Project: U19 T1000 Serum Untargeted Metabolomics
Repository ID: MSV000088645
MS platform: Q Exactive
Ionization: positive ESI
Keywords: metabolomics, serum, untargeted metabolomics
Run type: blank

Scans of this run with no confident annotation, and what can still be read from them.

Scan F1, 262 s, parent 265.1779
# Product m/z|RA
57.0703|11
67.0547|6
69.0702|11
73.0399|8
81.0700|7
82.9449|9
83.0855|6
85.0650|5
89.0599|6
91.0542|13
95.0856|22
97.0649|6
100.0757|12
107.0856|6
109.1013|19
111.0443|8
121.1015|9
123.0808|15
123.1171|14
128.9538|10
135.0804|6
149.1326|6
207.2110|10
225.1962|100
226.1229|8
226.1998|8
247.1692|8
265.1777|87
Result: Low-mass fragments fit 149.1326 C11H17+, 135.0804 C9H11O+, 123.1171 C9H15+, 109.1013 C8H13+, 107.0856 C8H11+, 100.0757 C5H10NO+, 97.0649 C6H9O+, 95.0856 C7H11+, 91.0542 C7H7+, 89.0599 C4H9O2+, 85.0650 C5H9O+, 83.0855 C6H11+, 81.0700 C6H9+, 73.0399 C2H5N2O+, 69.0702 C5H9+, 67.0547 C5H7+, 57.0703 C4H9+.

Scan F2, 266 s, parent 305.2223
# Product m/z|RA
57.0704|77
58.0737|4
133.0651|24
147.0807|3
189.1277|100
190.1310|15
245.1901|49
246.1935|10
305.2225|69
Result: Ion C18H29N2O2+, likely [M+H]+ of C18H28N2O2; structure open.
Annotated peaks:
57.0704 = C4H9+
133.0651 = C9H9O+
189.1277 = C13H17O+
245.1901 = C17H25O+ (CH4N2O lost)
305.2225 = precursor

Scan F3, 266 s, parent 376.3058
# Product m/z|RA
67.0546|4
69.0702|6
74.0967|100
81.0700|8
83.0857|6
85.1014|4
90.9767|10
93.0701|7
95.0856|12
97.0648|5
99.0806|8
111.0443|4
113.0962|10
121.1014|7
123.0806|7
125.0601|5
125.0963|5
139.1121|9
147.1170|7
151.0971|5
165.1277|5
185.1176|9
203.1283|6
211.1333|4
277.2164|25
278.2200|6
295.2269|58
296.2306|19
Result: Best ion formula, uncertain: C20H42NO5+.
Annotated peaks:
67.0546 = C5H7+
69.0702 = C5H9+
81.0700 = C6H9+
83.0857 = C6H11+
85.1014 = C6H13+
93.0701 = C7H9+
95.0856 = C7H11+
97.0648 = C6H9O+
99.0806 = C6H11O+
111.0443 = C6H7O2+
113.0962 = C7H13O+
121.1014 = C9H13+
123.0806 = C8H11O+
125.0601 = C7H9O2+
125.0963 = C8H13O+
139.1121 = C9H15O+
147.1170 = C11H15+
151.0971 = C6H15O4+
165.1277 = C11H17O+
185.1176 = C10H17O3+
203.1283 = C10H19O4+
277.2164 = C18H29O2+ (C2H13NO3 lost)
295.2269 = C18H31O3+ (C2H11NO2 lost)

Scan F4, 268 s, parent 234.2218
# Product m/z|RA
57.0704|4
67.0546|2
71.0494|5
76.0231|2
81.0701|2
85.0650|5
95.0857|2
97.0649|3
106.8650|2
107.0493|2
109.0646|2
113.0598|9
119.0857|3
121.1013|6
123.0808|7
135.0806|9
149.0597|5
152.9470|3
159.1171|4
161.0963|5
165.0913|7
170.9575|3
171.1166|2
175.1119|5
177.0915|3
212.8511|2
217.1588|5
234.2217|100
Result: The ion is C16H28N+. This scan alone may not settle the call.

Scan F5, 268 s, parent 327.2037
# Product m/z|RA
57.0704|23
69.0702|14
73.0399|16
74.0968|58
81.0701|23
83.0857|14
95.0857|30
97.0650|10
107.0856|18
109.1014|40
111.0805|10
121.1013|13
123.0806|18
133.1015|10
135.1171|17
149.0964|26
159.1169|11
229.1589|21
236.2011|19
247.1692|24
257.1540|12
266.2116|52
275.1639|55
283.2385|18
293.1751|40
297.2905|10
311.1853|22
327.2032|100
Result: Low-mass fragments fit 159.1169 C12H15+, 149.0964 C10H13O+, 135.1171 C10H15+, 133.1015 C10H13+, 123.0806 C8H11O+, 121.1013 C9H13+, 111.0805 C7H11O+, 109.1014 C8H13+, 107.0856 C8H11+, 97.0650 C6H9O+, 95.0857 C7H11+, 83.0857 C6H11+, 81.0701 C6H9+, 74.0968 C4H12N+, 73.0399 C2H5N2O+, 69.0702 C5H9+, 57.0704 C4H9+.

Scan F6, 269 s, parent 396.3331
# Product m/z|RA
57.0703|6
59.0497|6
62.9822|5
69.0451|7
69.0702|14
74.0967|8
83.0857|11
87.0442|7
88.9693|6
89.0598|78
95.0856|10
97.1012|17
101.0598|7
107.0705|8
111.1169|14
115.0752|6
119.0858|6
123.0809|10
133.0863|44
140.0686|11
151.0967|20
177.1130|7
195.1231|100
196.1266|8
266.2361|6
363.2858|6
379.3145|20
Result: Ion C20H46NO6+, likely [M+NH4]+ of C20H42O6; structure open.
Structure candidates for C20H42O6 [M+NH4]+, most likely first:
OCCCCCCCCCCCCOCCOCCOCCOCCO: 0.11
CCCCCCCCCCCC(O)OCCOCCOCCOCCO (in silico): 0.03
something else: 0.86
Annotated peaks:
57.0703 = C4H9+
59.0497 = C3H7O+
69.0702 = C5H9+
83.0857 = C6H11+
87.0442 = C4H7O2+
89.0598 = C4H9O2+
95.0856 = C7H11+
97.1012 = C7H13+
101.0598 = C5H9O2+
107.0705 = C4H11O3+
111.1169 = C8H15+
115.0752 = C6H11O2+
119.0858 = C9H11+
123.0809 = C8H11O+
133.0863 = C6H13O3+
151.0967 = C6H15O4+
177.1130 = C8H17O4+
195.1231 = C8H19O5+

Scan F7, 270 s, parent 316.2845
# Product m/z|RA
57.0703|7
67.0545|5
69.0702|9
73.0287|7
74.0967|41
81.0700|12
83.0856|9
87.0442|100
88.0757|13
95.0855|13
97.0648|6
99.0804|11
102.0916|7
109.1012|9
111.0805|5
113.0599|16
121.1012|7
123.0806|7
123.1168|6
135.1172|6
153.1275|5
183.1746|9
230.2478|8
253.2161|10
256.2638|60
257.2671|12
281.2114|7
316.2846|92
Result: Best ion formula, uncertain: C18H38NO3+.
Annotated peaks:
57.0703 = C4H9+
67.0545 = C5H7+
69.0702 = C5H9+
73.0287 = C3H5O2+
74.0967 = C4H12N+
81.0700 = C6H9+
83.0856 = C6H11+
87.0442 = C4H7O2+
88.0757 = C4H10NO+
95.0855 = C7H11+
97.0648 = C6H9O+
99.0804 = C6H11O+
102.0916 = C5H12NO+
109.1012 = C8H13+
111.0805 = C7H11O+
113.0599 = C6H9O2+
121.1012 = C9H13+
123.0806 = C8H11O+
123.1168 = C9H15+
135.1172 = C10H15+
153.1275 = C10H17O+
183.1746 = C12H23O+
230.2478 = C14H32NO+ (C4H6O2 lost)
253.2161 = C16H29O2+ (C2H9NO lost)
256.2638 = C16H34NO+ (C2H4O2 lost)
316.2846 = precursor

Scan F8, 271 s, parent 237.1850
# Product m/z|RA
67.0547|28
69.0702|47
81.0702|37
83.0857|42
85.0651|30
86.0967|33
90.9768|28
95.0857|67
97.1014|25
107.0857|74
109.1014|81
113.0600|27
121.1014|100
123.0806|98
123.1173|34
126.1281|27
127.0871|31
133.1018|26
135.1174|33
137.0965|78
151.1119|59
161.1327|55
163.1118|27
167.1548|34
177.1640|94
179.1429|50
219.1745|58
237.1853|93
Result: Precursor loses H2O to 219.1745, C2H4O2 to 177.1640. Low-mass fragments fit 167.1548 C10H19N2+, 163.1118 C11H15O+, 161.1327 C12H17+, 151.1119 C10H15O+, 137.0965 C9H13O+, 135.1174 C10H15+, 133.1018 C10H13+, 123.1173 C9H15+, 123.0806 C8H11O+, 121.1014 C9H13+, 113.0600 C6H9O2+, 109.1014 C8H13+, 107.0857 C8H11+, 97.1014 C7H13+, 95.0857 C7H11+, 86.0967 C5H12N+, 85.0651 C5H9O+, 83.0857 C6H11+, 81.0702 C6H9+, 69.0702 C5H9+, 67.0547 C5H7+.

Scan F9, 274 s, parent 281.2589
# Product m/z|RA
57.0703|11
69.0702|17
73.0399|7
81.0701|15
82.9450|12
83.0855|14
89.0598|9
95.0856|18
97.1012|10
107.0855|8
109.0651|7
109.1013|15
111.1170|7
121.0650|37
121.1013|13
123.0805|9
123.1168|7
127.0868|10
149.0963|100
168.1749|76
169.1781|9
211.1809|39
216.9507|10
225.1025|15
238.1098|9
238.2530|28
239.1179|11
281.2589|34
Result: Precursor loses HNCO to 238.2530. Ranked ion formulas (unconfirmed): C17H33N2O+ (81% of fragment height). Under C17H33N2O+: main product ions: 238.2530 C16H32N+, 211.1809 C12H23N2O+, 168.1749 C11H22N+, 149.0963 C10H13O+, 127.0868 C6H11N2O+, 123.1168 C9H15+, 123.0805 C8H11O+, 121.1013 C9H13+, 121.0650 C8H9O+, 111.1170 C8H15+, 109.1013 C8H13+, 109.0651 C7H9O+, 107.0855 C8H11+, 97.1012 C7H13+, 95.0856 C7H11+, 83.0855 C6H11+, 81.0701 C6H9+, 73.0399 C2H5N2O+, 69.0702 C5H9+, 57.0703 C4H9+.

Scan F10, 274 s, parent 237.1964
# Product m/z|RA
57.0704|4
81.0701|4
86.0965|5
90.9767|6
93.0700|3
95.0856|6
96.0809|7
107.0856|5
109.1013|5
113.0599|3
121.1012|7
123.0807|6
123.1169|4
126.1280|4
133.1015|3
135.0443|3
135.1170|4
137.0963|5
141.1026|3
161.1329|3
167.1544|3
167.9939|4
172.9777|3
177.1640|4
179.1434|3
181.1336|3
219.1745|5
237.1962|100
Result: Ion C14H25N2O+, likely [M+H]+ of C14H24N2O; structure open.
Annotated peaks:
57.0704 = C4H9+
81.0701 = C6H9+
86.0965 = C5H12N+
93.0700 = C7H9+
95.0856 = C7H11+
96.0809 = C6H10N+
107.0856 = C8H11+
109.1013 = C8H13+
121.1012 = C9H13+
123.0807 = C8H11O+
123.1169 = C9H15+
126.1280 = C8H16N+
133.1015 = C10H13+
135.1170 = C10H15+
137.0963 = C9H13O+
141.1026 = C7H13N2O+ (C7H12 lost)
161.1329 = C12H17+ (C2H8N2O lost)
167.1544 = C10H19N2+ (C4H6O lost)
177.1640 = C13H21+ (CH4N2O lost)
179.1434 = C12H19O+ (C2H6N2 lost)
181.1336 = C10H17N2O+ (C4H8 lost)
237.1962 = precursor

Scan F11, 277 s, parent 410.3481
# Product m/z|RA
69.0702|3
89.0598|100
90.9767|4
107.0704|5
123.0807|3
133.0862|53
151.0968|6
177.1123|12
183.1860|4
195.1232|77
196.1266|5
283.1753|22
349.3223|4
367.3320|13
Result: Ion C21H48NO6+, likely [M+NH4]+ of C21H44O6; structure open.
Annotated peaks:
107.0704 = C4H11O3+
151.0968 = C6H15O4+
195.1232 = C8H19O5+

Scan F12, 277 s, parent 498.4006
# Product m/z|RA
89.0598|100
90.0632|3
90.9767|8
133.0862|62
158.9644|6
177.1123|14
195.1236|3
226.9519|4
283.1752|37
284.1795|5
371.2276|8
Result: Best ion formula, uncertain: C25H56NO8+.
Structure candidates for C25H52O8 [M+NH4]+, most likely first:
OCCCCCCCCCCCCCOCCOCCOCCOCCOCCOCCO (in silico): 0.09
CCCCCCCCCCCC(O)COCCOCCOCCOCCOCCOCCO (in silico): 0.03
something else: 0.88
Annotated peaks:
89.0598 = C4H9O2+
133.0862 = C6H13O3+
177.1123 = C8H17O4+
283.1752 = C12H27O7+

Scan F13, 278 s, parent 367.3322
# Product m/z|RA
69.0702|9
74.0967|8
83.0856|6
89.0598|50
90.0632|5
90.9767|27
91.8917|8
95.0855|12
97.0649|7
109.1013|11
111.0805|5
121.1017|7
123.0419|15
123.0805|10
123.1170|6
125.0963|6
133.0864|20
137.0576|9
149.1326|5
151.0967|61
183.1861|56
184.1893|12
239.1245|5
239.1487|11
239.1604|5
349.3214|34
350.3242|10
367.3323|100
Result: Ion C22H43N2O2+, likely [M+H]+ of C22H42N2O2; structure open.
Structure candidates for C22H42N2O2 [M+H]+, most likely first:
1,13-diazacyclotetracosane-2,14-dione, O=C1CCCCCCCCCCNC(=O)CCCCCCCCCCN1: 0.49
something else: 0.51
Annotated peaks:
69.0702 = C5H9+
74.0967 = C4H12N+
83.0856 = C6H11+
95.0855 = C7H11+
97.0649 = C6H9O+
109.1013 = C8H13+
111.0805 = C7H11O+
121.1017 = C9H13+
123.0805 = C8H11O+
123.1170 = C9H15+
125.0963 = C8H13O+
149.1326 = C11H17+
183.1861 = C11H23N2+
349.3214 = C22H41N2O+ (H2O lost)
367.3323 = precursor

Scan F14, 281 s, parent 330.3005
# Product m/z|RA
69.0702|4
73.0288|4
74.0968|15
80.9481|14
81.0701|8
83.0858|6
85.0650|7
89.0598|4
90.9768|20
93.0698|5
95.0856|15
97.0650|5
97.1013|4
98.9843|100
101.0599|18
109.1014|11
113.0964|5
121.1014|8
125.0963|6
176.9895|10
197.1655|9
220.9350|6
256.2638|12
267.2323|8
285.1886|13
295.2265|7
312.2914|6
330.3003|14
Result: The ion is C19H40NO3+. This scan alone may not settle the call. Some main peaks are unassigned, so the spectrum may be mixed.

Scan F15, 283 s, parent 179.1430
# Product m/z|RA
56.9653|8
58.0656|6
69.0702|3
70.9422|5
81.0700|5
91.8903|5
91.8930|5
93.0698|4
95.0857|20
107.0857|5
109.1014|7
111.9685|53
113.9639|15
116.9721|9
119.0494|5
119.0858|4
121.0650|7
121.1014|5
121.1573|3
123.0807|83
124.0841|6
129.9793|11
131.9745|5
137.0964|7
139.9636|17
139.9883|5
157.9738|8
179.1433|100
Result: Best ion formula, uncertain: C12H19O+. This spectrum alone may not be enough to confirm it.
